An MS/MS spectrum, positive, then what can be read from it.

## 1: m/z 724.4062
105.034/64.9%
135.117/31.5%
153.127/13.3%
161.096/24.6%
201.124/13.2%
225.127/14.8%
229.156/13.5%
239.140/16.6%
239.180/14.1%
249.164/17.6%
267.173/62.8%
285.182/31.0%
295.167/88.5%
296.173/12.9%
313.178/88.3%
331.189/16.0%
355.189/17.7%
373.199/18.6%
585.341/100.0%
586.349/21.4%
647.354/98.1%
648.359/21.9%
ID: Formula candidates: C34H63NO13P+ 0.13; C41H58NO10+ 0.13. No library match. Observed at 818 s.

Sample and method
Source given for the study: eudicotyledons
Instrument: Maxis II q-TOF
Preparation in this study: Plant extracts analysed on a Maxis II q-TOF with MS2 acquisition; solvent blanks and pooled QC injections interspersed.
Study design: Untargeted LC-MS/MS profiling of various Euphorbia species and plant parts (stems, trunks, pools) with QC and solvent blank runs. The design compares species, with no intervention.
Study: Various plant parts
